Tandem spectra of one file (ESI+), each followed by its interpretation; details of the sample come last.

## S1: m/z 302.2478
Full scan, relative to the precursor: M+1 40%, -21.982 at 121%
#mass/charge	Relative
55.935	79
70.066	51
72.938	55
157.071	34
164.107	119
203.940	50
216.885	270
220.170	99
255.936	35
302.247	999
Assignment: Best ion formula, uncertain: C20H32NO+. Elutes at 156 s. Energy setting: 40.

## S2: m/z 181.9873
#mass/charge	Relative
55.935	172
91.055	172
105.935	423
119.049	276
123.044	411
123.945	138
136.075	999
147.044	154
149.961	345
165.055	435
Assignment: Likely inorganic or metal-containing ion. Confidence 0.80. The spectrum may be mixed. Elutes at 156 s. Energy setting: 40.

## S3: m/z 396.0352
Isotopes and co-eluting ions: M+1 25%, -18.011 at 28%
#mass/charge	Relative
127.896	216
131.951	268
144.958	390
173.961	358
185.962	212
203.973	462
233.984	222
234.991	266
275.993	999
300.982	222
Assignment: Likely inorganic or metal-containing ion. Confidence 0.80. Elutes at 159 s. Energy setting: 40.

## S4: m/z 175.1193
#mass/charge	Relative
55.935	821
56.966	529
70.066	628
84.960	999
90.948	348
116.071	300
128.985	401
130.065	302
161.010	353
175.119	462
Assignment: Best ion formula, uncertain: C6H15N4O2+. Some main peaks are unassigned, so the spectrum may be mixed. The spectrum may be mixed. Elutes at 157 s. Energy setting: 40.

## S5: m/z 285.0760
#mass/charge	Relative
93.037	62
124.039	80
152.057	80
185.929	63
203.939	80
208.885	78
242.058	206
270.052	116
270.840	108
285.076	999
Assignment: Best ion formula, uncertain: C16H13O5+. Elutes at 158 s. Energy setting: 40.

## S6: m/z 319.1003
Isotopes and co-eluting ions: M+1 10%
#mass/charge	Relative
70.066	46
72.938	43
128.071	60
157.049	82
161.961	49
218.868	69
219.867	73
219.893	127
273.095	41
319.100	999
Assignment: Losses from the precursor: CH2O2 to 273.095, C6H10O5 to 157.049. Low-mass fragments fit 128.071 C6H10NO2+, 70.066 C4H8N+. Commonly read as 70.066 (proline immonium), though other structures fit. Formula: undetermined. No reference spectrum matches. Elutes at 157 s. Energy setting: 40.

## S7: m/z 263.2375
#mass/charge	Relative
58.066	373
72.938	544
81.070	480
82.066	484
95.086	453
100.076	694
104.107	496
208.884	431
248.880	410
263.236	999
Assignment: Low-mass fragments fit 95.086 C7H11+, 81.070 C6H9+, 58.066 C3H8N+. Formula: undetermined. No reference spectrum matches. The spectrum may be mixed. Elutes at 157 s. Energy setting: 40.

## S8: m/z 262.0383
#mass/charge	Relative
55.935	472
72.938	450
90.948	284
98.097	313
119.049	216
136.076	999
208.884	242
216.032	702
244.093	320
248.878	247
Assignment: [M+H]+ of C9H11NO6S; best candidate, uncertain: tyrosine O-sulfate, NC(Cc1ccc(OS(=O)(=O)O)cc1)C(=O)O. The spectrum may be mixed. Elutes at 158 s. Energy setting: 40.

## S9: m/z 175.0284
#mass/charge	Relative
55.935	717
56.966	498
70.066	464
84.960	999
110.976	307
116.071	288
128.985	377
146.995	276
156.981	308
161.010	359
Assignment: Likely inorganic or metal-containing ion. A better scan would help confirm this. Confidence 0.78. The spectrum may be mixed. Elutes at 159 s. Energy setting: 40.

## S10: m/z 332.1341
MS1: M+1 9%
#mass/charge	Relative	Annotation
85.029	74	C4H5O2+
108.081	836	C7H10N+
124.075	84	C7H10NO+
134.060	113	C8H8NO+ (loss of C6H14O7)
136.076	112	C8H10NO+ (loss of C6H12O7)
152.071	794	C8H10NO2+ (loss of C6H12O6)
170.081	89	C8H12NO3+ (loss of C6H10O5)
300.977	69
314.122	363
332.134	999	precursor
Assignment: [M+H]+ of C14H21NO8; a weak lead is Pyridoxine + O-Hex, Cc1ncc(COC2OC(CO)C(O)C(O)C2O)c(CO)c1O or something close to it. Confidence 0.67. Elutes at 159 s. Energy setting: 40.
Possible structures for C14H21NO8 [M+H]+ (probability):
- Pyridoxine + O-Hex, Cc1ncc(COC2OC(CO)C(O)C(O)C2O)c(CO)c1O (0.24)
- Cc1ncc(COCC2OC(O)C(O)C(O)C2O)c(CO)c1O (0.06)
- Cc1ncc(COC2(CO)OC(CO)C(O)C2O)c(CO)c1O (0.04)
- other (0.66)

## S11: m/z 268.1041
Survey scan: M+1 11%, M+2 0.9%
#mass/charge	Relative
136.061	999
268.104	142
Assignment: Likely Adenosine, Nc1ncnc2c1ncn2C1OC(CO)C(O)C1O (C10H13N5O4, [M+H]+). Confidence 0.75. Elutes at 158 s. Energy setting: 40.
Possible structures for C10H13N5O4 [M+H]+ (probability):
- Adenosine, Nc1ncnc2c1ncn2C1OC(CO)C(O)C1O (0.75)
- other (0.25)

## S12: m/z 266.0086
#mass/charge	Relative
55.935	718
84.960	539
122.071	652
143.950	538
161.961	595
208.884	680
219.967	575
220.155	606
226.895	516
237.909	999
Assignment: Likely inorganic or metal-containing ion. Confidence 0.80. The spectrum may be mixed. Elutes at 157 s. Energy setting: 40.

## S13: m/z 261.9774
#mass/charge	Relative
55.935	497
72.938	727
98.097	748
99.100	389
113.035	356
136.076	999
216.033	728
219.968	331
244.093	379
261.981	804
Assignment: Losses from the precursor: C2H2O to 219.968. Formula: undetermined. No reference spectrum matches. The spectrum may be mixed. Elutes at 156 s. Energy setting: 40.

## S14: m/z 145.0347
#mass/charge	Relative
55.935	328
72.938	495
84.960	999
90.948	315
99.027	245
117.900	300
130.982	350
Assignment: Likely inorganic or metal-containing ion. Confidence 0.80. The spectrum may be mixed. Elutes at 158 s. Energy setting: 40.

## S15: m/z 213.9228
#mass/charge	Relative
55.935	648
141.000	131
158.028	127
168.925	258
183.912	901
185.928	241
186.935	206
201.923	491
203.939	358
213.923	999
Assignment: Likely inorganic or metal-containing ion. Confidence 0.80. The spectrum may be mixed. Elutes at 159 s. Energy setting: 40.

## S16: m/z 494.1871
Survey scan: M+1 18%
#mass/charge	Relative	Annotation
108.081	159	C7H10N+
134.060	283	C8H8NO+
152.070	999	C8H10NO2+
170.081	659	C8H12NO3+
218.904	274
218.930	130
249.164	76	C19H21+
300.976	114
332.133	130
494.188	464	precursor
Assignment: [M+H]+ of C20H31NO13; a weak lead is Cc1ncc(CO)c(COC2OC(COC3OC(CO)C(O)C(O)C3O)C(O)C(O)C2O)c1O or something close to it. Confidence 0.50. Elutes at 156 s. Energy setting: 40.
Possible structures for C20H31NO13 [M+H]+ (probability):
- Cc1ncc(COC2OC(CO)C(OC3OC(CO)C(O)C(O)C3O)C(O)C2O)c(CO)c1O (0.19)
- Cc1ncc(CO)c(COC2OC(COC3OC(CO)C(O)C(O)C3O)C(O)C(O)C2O)c1O (0.18)
- Cc1ncc(COC2OC(COC3OC(CO)C(O)C(O)C3O)C(O)C(O)C2O)c(CO)c1O (in silico) (0.05)
- Cc1ncc(COC2(COC3(CO)OC(CO)C(O)C3O)OC(CO)C(O)C2O)c(CO)c1O (0.03)
- other (0.55)

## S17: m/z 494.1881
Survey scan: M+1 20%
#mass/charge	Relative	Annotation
108.081	182	C7H10N+
134.060	298	C8H8NO+
135.043	89
152.070	999	C8H10NO2+
170.082	605	C8H12NO3+
216.066	659	C12H10NO3+
216.092	130
300.967	210
332.134	175	C14H22NO8+ (loss of C6H10O5)
494.190	496	precursor
Assignment: Ion C20H32NO13+, likely [M+H]+ of C20H31NO13; structure open. Confidence 0.75. Elutes at 155 s. Energy setting: 40.
Possible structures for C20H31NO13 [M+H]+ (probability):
- Cc1ncc(COC2OC(CO)C(OC3OC(CO)C(O)C(O)C3O)C(O)C2O)c(CO)c1O (0.19)
- Cc1ncc(CO)c(COC2OC(COC3OC(CO)C(O)C(O)C3O)C(O)C(O)C2O)c1O (0.18)
- Cc1ncc(COC2OC(COC3OC(CO)C(O)C(O)C3O)C(O)C(O)C2O)c(CO)c1O (in silico) (0.05)
- Cc1ncc(COC2(COC3(CO)OC(CO)C(O)C3O)OC(CO)C(O)C2O)c(CO)c1O (0.03)
- other (0.55)

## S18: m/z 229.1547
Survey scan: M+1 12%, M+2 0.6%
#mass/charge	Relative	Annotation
58.066	21	C3H8N+ (loss of C8H13NO3)
60.082	33	C3H10N+ protonated trimethylamine
70.066	151	C4H8N+ pyrrolinium (proline/pyrrolidine immonium)
114.055	25	C5H8NO2+ (loss of C6H13NO)
114.092	9	C6H12NO+ (loss of C5H9NO2)
124.076	21	C7H10NO+ (loss of C4H11NO2)
142.086	219	C7H12NO2+ (loss of C4H9NO)
170.081	13	C8H12NO3+ (loss of C3H9N)
216.949	11
229.154	999	precursor
Assignment: Likely Tmap, CC(C(=O)N1CCCC1C(=O)[O-])[N+](C)(C)C (C11H21N2O3, [M]+). Confidence 0.70. Elutes at 158 s. Energy setting: 40.
Possible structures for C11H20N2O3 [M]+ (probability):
- Tmap, CC(C(=O)N1CCCC1C(=O)[O-])[N+](C)(C)C (0.70)
- other (0.30)

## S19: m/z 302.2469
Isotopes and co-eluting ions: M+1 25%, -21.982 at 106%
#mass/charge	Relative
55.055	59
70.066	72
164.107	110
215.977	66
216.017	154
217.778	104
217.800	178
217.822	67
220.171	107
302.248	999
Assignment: Best ion formula, uncertain: C20H32NO+. A better scan would help confirm this. Elutes at 158 s. Energy setting: 40.

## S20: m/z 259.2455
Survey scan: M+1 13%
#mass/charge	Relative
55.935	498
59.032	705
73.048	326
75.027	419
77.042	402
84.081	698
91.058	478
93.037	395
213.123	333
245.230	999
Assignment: Formula: undetermined. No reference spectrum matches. Elutes at 159 s. Energy setting: 40.

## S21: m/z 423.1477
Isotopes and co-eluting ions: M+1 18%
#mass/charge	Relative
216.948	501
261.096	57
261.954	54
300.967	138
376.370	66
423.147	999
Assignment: Losses from the precursor: C6H10O5 to 261.096. Ranked ion formulas (unconfirmed): C15H28NaO12+ (score 0.28, explains 52%). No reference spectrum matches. Elutes at 159 s. Energy setting: 40.

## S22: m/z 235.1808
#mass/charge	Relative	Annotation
55.935	104
70.066	134	C4H8N+ (loss of C10H15NO)
72.081	228	C4H10N+ (loss of C10H13NO)
72.938	123
86.097	999	C5H12N+ (loss of C9H11NO)
90.948	84
110.072	410
118.087	152
160.076	168
235.180	377	precursor
Assignment: Ion C14H23N2O+, likely [M+H]+ of C14H22N2O; structure open. Likely class: Carboxylic acids and derivatives. Confidence 0.89. The spectrum may be mixed. Elutes at 159 s. Energy setting: 40.

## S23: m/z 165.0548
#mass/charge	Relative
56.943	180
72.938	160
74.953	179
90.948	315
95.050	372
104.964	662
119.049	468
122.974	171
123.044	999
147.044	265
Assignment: Ion formula C9H9O3+; adduct and structure open. The spectrum may be mixed. Elutes at 159 s. Energy setting: 40.

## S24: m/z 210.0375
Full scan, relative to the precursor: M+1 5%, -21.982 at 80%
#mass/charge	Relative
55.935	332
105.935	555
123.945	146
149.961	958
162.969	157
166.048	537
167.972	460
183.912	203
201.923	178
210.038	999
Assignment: Likely inorganic or metal-containing ion. Confidence 0.80. Elutes at 156 s. Energy setting: 40.

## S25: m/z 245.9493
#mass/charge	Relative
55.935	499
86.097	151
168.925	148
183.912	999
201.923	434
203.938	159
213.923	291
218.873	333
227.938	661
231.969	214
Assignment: Likely inorganic or metal-containing ion. Confidence 0.80. The spectrum may be mixed. Elutes at 156 s. Energy setting: 40.

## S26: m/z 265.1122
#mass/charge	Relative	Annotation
55.935	80
69.071	65	C5H9+ (loss of C7H8N4OS)
72.938	70
81.045	77	C4H5N2+ (loss of C8H12N2OS)
84.960	94
122.071	999	C6H8N3+ (loss of C6H9NOS)
144.048	342	C6H10NOS+ (loss of C6H7N3)
208.884	98
216.016	288
265.115	120	precursor
Assignment: Best ion formula, uncertain: C12H17N4OS+. Confidence 0.89. The spectrum may be mixed. Elutes at 158 s. Energy setting: 40.

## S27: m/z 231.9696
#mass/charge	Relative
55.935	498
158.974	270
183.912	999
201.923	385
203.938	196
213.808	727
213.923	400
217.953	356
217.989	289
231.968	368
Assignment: Likely inorganic or metal-containing ion. Confidence 0.80. The spectrum may be mixed. Elutes at 156 s. Energy setting: 40.

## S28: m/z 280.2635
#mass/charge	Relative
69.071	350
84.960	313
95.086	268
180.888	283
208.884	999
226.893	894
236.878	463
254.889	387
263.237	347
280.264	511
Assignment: Best ion formula, uncertain: C18H34NO+. The call may need more than this one scan. Some main peaks are unassigned, so the spectrum may be mixed. The spectrum may be mixed. Elutes at 157 s. Energy setting: 40.

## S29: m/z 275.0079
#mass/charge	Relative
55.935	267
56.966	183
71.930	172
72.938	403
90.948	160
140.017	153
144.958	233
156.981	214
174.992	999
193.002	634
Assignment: Likely inorganic or metal-containing ion. Confidence 0.65. The spectrum may be mixed. Elutes at 158 s. Energy setting: 40.

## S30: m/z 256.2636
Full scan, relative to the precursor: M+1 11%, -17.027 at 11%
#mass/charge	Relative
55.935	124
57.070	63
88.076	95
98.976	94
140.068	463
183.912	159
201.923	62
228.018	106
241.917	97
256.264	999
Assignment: Ion C16H34NO+, likely [M+H]+ of C16H33NO; structure open. Elutes at 157 s. Energy setting: 40.

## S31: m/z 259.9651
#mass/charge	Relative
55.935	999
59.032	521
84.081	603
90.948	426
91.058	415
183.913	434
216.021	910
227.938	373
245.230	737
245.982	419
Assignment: Probably not a sample metabolite as such: iron adduct ion, FeC4H12O7S+. Confidence 0.86. The spectrum may be mixed. Elutes at 156 s. Energy setting: 40.

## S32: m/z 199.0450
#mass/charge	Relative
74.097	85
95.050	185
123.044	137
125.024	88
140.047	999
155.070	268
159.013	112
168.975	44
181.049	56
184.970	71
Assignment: Formula: undetermined. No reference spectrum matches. The spectrum may be mixed. Elutes at 156 s. Energy setting: 40.

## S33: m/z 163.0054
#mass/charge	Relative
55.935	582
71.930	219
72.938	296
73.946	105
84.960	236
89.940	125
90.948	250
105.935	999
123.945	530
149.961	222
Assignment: Likely inorganic or metal-containing ion. Confidence 0.80. The spectrum may be mixed. Elutes at 159 s. Energy setting: 40.

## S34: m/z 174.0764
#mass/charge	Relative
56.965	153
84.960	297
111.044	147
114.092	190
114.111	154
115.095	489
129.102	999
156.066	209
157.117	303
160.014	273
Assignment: Low-mass fragments fit 114.092 C6H12NO+, 111.044 C6H7O2+. Formula: undetermined. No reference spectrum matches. The spectrum may be mixed. Elutes at 157 s. Energy setting: 40.

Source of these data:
Organism: Triticum aestivum
Instrument: Thermo Q Exactive HF-X Orbitrap
Strain: Zhoumai 22
Extract: 80% methanol
Method: positive polarity, C18
Material: grain
Sample metadata: sample source: wheat grains; cultivar: ZM22
Study: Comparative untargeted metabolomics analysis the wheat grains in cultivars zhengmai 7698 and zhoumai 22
